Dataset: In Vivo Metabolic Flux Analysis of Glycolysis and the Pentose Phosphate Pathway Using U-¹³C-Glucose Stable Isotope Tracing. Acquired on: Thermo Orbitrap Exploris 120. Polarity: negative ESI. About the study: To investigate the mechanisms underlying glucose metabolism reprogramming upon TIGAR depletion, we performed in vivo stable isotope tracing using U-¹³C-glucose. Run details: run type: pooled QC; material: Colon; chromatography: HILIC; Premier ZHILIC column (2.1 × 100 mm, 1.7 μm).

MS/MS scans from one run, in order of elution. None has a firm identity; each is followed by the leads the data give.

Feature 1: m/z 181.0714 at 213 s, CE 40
59.0139 100 C2H3O2-
93.6335 55
101.0249 51 C4H5O3- (loss of C2H8O3)
106.1924 58
181.0720 71 precursor
Call: Likely Mannitol, OCC(O)C(O)C(O)C(O)CO or a close isomer (C6H14O6, [M-H]-). Class: Organooxygen compounds. A better scan would help confirm this. Confidence 0.83.
Structure candidates for C6H14O6 [M-H]-, most likely first: Mannitol, OCC(O)C(O)C(O)C(O)CO: 0.83 | none of these: 0.17

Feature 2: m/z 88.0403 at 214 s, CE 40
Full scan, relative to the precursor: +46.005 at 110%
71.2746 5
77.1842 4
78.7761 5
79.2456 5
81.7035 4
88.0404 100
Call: Tentative composition C3H6NO2-. May be an in-source fragment.

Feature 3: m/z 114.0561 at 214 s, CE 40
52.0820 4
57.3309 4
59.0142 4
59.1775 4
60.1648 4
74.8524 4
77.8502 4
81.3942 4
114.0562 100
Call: Tentative composition C5H8NO2-. A better scan would help confirm this.

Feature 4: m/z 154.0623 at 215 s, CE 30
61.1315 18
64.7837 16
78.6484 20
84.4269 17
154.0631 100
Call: Composition C6H8N3O2-; not identified further. A better scan would help confirm this.

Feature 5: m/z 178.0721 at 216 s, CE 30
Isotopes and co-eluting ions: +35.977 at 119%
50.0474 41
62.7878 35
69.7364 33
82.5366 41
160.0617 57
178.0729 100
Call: Composition C6H12NO5-; not identified further. A better scan would help confirm this.

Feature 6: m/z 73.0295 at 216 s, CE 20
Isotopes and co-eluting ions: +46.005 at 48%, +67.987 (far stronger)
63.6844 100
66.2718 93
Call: Composition C3H5O2-; not identified further. May be an in-source fragment. Much of the strong signal is not assigned to this ion.

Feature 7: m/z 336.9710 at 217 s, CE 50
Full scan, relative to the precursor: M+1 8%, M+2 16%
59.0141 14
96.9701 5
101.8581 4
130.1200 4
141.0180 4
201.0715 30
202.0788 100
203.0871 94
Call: Probably not a sample metabolite as such: salt cluster ion, C8H12O8NaK2-. Confidence 0.80.

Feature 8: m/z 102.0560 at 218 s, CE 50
54.3902 11
73.0296 36 C3H5O2- (loss of CH3N)
85.9331 11
102.0562 100 precursor
Call: C4H8NO2-; most likely C4H9NO2 as [M-H]-. No structure assigned. A better scan would help confirm this. Confidence 0.73.

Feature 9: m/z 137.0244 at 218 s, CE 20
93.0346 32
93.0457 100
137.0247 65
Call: C7H5O3-; most likely C7H6O3 as [M-H]-. No structure assigned. The spectrum may be mixed.

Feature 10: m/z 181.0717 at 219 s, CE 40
59.0143 100 C2H3O2-
89.1997 93
Call: Tentatively Mannitol, OCC(O)C(O)C(O)C(O)CO or a related isomer (C6H14O6, [M-H]-). Class: Organooxygen compounds. A better scan would help confirm this. Confidence 0.57.
Structure candidates for C6H14O6 [M-H]-, most likely first: Mannitol, OCC(O)C(O)C(O)C(O)CO: 0.57 | 3-(hydroxymethyl)pentane-1,2,3,4,5-pentol, OCC(O)C(O)(CO)C(O)CO: 0.05 | none of these: 0.38

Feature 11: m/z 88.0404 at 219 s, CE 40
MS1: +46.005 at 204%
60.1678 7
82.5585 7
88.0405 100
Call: Tentative composition C3H6NO2-. May be an in-source fragment.

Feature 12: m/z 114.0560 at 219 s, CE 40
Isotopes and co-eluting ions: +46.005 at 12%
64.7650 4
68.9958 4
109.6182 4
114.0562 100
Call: Tentative composition C5H8NO2-. A better scan would help confirm this.

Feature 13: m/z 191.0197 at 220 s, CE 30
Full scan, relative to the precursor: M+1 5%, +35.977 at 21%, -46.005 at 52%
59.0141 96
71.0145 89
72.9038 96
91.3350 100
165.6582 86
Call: Composition C6H7O7-; not identified further. Much of the strong signal is not assigned to this ion.

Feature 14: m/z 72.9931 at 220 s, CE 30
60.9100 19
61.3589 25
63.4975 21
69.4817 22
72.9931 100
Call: Composition C2HO3-; not identified further. Another ion of the same compound would help confirm this. The spectrum may be mixed.

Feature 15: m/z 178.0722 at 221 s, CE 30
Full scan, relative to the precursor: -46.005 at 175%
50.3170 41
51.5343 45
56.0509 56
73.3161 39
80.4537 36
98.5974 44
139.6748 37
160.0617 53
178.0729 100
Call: Composition C6H12NO5-; not identified further. Much of the strong signal is not assigned to this ion.
